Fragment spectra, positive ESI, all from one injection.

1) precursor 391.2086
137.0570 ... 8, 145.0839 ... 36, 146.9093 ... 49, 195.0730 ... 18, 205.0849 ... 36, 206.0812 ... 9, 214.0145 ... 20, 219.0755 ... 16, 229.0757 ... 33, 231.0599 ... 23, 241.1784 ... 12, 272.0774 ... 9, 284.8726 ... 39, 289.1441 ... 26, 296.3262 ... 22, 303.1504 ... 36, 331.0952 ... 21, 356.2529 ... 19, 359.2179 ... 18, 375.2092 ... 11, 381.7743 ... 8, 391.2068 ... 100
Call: Best ion formula, uncertain: C20H32NaO6+. This scan alone may not settle the call. Some main peaks are unassigned, so the spectrum may be mixed. Eluted at 1043 s.

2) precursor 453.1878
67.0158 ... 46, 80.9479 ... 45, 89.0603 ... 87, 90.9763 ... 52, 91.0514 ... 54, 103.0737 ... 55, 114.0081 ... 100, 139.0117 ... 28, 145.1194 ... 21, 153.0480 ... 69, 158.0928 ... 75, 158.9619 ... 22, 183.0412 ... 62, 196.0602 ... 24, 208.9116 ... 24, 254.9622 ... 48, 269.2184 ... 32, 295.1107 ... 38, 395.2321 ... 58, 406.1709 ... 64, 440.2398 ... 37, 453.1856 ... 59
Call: Best ion formula, uncertain: C24H30NaO7+. Eluted at 1044 s.

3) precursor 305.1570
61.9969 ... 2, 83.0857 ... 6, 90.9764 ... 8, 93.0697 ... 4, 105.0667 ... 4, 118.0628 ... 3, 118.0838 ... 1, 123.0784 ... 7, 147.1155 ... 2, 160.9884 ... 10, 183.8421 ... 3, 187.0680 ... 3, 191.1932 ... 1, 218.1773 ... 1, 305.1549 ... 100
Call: By mass alone: 93.0697 C7H9+, 83.0857 C6H11+. Eluted at 1046 s.

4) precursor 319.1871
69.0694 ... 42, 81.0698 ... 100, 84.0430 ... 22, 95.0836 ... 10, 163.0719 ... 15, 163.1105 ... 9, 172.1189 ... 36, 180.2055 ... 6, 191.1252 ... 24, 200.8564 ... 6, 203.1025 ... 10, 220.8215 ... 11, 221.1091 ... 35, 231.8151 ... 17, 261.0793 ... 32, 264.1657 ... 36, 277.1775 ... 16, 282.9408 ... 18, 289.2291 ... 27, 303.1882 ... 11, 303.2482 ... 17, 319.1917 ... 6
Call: By mass alone: 81.0698 C6H9+, 69.0694 C5H9+. Eluted at 1046 s.

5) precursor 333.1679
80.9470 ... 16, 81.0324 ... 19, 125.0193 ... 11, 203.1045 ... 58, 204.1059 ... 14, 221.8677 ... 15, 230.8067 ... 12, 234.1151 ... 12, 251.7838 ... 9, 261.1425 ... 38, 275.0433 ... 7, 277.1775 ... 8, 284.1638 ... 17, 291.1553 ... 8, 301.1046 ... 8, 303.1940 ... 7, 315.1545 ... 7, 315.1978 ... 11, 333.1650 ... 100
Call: Best ion formula, uncertain: C17H26NaO5+. This scan alone may not settle the call. Eluted at 1049 s.

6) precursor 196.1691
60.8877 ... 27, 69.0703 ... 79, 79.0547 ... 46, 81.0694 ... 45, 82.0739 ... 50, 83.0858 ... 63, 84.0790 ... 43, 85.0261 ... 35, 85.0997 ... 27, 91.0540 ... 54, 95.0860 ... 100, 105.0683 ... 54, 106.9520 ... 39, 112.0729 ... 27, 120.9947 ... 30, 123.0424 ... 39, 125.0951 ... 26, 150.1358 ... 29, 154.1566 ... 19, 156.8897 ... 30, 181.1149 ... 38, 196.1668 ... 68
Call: By mass alone: 95.0860 C7H11+, 83.0858 C6H11+, 81.0694 C6H9+, 79.0547 C6H7+, 69.0703 C5H9+. Tentative formulas, best first: C12H22NO+ (score 0.45, explains 40%). Eluted at 1049 s.

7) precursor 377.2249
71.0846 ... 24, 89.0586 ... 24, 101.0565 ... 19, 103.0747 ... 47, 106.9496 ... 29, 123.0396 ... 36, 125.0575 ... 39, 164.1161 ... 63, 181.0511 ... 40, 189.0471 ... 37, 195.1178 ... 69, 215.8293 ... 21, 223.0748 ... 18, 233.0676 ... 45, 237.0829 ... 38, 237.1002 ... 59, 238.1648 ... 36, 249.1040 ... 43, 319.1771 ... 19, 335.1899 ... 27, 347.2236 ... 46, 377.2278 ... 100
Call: By mass alone: 89.0586 C4H9O2+, 71.0846 C5H11+. Commonly read as 89.0586 (polyethylene glycol unit), though other structures fit. Eluted at 1049 s.

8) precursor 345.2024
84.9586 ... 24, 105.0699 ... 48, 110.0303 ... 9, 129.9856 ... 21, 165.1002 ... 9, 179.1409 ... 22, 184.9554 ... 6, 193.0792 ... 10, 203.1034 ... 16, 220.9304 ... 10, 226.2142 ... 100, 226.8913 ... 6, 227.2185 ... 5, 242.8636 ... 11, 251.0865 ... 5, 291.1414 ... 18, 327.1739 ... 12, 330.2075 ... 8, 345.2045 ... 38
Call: Best ion formula, uncertain: C19H30NaO4+. This scan alone may not settle the call. Some main peaks are unassigned, so the spectrum may be mixed. Eluted at 1049 s.

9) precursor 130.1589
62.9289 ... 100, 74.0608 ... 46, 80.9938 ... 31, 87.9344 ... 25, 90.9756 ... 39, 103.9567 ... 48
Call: The ion is C8H20N+. Some main peaks are unassigned, so the spectrum may be mixed. Eluted at 1051 s.

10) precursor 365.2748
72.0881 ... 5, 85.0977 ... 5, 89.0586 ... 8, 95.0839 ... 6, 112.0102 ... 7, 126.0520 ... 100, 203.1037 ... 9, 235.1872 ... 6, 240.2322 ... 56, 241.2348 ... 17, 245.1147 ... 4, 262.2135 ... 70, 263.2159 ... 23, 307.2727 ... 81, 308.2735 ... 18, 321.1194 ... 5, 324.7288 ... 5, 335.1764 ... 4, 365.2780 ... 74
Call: Likely Lauramidopropyl betaine, CCCCCCCCCCCC(=O)NCCC[N+](C)(C)CC(=O)[O-] or a close isomer (C19H38N2O3, [M+Na]+). Likely class: Carboxylic acids and derivatives. Confidence 0.90. Eluted at 1052 s.
Candidates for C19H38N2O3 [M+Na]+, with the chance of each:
Lauramidopropyl betaine, CCCCCCCCCCCC(=O)NCCC[N+](C)(C)CC(=O)[O-], p=0.90
other, p=0.10
Fragment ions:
126.0520 C4H9NNaO2+
240.2322 C15H30NO+ (loss of C4H8NNaO2)
262.2135 C15H29NNaO+ (loss of C4H9NO2)
365.2780 precursor

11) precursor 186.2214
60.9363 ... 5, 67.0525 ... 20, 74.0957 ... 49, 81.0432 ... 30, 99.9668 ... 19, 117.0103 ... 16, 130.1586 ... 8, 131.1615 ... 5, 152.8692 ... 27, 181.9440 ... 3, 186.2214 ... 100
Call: The ion is C12H28N+. Eluted at 1052 s.

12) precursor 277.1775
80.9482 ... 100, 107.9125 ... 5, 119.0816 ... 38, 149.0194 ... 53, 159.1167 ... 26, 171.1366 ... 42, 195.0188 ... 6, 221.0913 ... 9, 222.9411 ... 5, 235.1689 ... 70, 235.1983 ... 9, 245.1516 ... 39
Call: Losses from the precursor: CH4O to 245.1516. Eluted at 1052 s.

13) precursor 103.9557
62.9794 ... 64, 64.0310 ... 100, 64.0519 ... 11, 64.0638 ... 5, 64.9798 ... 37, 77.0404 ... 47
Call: Likely inorganic or metal-containing ion. Confidence 0.80. Eluted at 1054 s.

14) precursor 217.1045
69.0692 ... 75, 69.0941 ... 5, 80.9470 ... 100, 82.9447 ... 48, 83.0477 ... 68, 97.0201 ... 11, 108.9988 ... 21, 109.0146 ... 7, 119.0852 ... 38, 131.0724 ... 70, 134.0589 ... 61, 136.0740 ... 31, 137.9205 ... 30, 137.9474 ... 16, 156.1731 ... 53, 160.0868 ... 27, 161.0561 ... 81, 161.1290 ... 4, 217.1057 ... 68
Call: By mass alone: 119.0852 C9H11+, 69.0692 C5H9+. Eluted at 1055 s.

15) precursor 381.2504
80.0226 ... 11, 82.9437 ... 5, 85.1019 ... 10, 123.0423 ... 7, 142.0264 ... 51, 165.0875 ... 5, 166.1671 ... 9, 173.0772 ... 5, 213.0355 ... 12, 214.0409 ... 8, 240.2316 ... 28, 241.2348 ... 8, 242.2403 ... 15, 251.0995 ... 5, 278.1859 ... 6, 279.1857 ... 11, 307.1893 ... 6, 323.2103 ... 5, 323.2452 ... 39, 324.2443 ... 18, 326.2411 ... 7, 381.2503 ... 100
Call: Losses from the precursor: C2H8NO4P to 240.2316. By mass alone: 85.1019 C6H13+. Eluted at 1057 s.

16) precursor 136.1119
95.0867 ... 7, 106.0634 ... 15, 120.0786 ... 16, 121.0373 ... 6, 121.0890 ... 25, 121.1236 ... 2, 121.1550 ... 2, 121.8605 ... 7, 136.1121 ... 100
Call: The ion is C9H14N+. Eluted at 1057 s.

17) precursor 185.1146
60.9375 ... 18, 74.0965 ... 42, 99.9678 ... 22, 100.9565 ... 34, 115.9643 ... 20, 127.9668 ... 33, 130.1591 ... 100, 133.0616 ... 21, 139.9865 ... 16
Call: By mass alone: 74.0965 C4H12N+. Eluted at 1057 s.

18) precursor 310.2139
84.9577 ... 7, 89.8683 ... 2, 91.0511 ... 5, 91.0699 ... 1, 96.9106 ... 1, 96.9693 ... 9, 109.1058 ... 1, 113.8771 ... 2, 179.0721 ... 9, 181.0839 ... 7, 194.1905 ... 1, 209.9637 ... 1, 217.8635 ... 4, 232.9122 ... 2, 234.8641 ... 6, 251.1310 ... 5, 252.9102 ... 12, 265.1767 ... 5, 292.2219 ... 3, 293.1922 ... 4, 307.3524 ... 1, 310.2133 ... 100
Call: The ion is C16H33KNO2+. This ion alone may not settle the call. Eluted at 1062 s.

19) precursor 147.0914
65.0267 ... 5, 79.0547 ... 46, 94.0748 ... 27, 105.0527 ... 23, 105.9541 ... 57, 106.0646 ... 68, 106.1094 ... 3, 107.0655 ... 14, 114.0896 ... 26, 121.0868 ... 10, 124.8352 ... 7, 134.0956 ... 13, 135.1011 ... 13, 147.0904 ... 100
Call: The ion is C9H11N2+. Eluted at 1065 s.

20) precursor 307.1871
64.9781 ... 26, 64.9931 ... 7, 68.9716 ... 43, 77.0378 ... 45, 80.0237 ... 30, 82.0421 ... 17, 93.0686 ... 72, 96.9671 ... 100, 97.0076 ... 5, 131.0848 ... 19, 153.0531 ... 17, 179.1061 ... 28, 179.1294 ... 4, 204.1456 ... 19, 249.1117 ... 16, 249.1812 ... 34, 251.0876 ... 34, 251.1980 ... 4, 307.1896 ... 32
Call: By mass alone: 80.0237 C3H2N3+, 77.0378 C6H5+. Eluted at 1068 s.

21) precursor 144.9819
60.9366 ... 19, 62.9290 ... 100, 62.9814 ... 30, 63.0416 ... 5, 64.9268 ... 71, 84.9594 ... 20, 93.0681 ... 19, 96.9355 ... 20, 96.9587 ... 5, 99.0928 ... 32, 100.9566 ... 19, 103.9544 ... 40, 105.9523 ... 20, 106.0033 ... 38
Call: Likely inorganic or metal-containing ion. Confidence 0.80. Eluted at 1068 s.

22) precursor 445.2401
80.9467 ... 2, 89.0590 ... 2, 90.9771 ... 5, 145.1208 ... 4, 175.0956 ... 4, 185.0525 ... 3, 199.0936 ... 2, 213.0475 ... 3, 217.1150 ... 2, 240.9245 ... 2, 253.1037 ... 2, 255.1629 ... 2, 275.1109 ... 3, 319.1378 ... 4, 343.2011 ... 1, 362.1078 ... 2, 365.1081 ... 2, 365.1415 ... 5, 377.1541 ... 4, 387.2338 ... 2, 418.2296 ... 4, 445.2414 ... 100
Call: Losses from the precursor: HCN to 418.2296. By mass alone: 89.0590 C4H9O2+. Commonly read as 89.0590 (polyethylene glycol unit), though other structures fit. Eluted at 1070 s.

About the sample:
Organism: Homo sapiens
MS platform: 6540 Q-TOF LC/MS
Preparation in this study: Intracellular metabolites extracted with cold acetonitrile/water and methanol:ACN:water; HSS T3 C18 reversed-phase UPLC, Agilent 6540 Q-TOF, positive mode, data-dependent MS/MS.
This injection: time: 16 h; treatment: anti-CD3/CD28 antibodies; material: MAIT cells (CD161+ TCR Va7.2+), intracellular extract
Study: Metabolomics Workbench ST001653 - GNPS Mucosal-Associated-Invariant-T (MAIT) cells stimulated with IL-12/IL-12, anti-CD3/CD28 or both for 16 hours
